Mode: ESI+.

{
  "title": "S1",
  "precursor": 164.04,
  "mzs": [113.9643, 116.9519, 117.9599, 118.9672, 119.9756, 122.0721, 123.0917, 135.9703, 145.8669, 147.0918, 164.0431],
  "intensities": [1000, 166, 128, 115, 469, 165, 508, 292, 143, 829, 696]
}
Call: No confident formula. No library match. Observed at 11.8 min.

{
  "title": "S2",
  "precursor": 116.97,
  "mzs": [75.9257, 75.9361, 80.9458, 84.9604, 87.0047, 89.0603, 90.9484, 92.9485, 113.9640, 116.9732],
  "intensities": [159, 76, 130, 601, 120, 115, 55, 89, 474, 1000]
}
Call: Likely inorganic or metal-containing ion. Observed at 12.0 min.

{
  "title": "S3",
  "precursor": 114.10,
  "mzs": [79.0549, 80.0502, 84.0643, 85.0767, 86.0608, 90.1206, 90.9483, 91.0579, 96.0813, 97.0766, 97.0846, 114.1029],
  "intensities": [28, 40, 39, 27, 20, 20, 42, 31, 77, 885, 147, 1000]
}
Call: No confident formula. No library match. Observed at 9.9 min.

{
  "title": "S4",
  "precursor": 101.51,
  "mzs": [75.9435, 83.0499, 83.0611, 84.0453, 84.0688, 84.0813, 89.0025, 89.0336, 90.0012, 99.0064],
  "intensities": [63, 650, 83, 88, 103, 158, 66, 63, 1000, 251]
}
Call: No confident formula. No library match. Observed at 8.4 min.

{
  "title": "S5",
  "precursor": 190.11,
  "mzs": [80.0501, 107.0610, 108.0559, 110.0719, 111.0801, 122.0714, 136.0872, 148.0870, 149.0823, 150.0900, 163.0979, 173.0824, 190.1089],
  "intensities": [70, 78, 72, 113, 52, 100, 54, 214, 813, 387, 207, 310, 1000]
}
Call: Small ions: 148.0870 C8H10N3+, 136.0872 C7H10N3+, 122.0714 C6H8N3+, 107.0610 C6H7N2+. No confident formula. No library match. Observed at 8.9 min.

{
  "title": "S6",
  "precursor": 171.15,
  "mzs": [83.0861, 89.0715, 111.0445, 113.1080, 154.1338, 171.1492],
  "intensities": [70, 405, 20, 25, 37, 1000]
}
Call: Small ions: 113.1080 C6H13N2+, 89.0715 C3H9N2O+, 83.0861 C6H11+. No confident formula. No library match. Observed at 11.8 min.

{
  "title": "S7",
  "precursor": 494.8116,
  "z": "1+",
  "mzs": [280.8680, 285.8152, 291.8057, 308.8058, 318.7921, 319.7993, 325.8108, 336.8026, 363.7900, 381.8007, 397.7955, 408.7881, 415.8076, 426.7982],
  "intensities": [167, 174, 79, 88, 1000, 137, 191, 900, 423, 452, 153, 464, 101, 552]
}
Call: Likely inorganic or metal-containing ion. Observed at 11.0 min.

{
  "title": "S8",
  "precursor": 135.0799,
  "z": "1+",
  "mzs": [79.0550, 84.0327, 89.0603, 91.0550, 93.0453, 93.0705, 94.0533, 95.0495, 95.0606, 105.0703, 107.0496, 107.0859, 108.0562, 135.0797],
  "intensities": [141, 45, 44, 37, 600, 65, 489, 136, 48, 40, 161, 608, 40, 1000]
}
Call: Small ions: 107.0859 C8H11+, 107.0496 C7H7O+, 105.0703 C8H9+, 95.0606 C5H7N2+, 95.0495 C6H7O+, 93.0705 C7H9+, 93.0453 C5H5N2+, 91.0550 C7H7+, 79.0550 C6H7+. No confident formula. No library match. Observed at 8.9 min.

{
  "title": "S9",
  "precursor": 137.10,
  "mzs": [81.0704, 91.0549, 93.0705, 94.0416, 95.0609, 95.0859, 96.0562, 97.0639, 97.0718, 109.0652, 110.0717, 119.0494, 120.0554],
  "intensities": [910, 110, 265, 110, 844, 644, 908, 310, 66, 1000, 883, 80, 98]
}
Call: No confident formula. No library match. Observed at 11.4 min.

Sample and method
Instrument: Q Exactive
Preparation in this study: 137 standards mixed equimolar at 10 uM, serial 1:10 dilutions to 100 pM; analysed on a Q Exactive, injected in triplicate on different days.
Sample metadata: dose: 1 uM; method: Q Exactive; run type: standard; material: mixture of 137 standard compounds
Study: 137 Standarts QE No Background
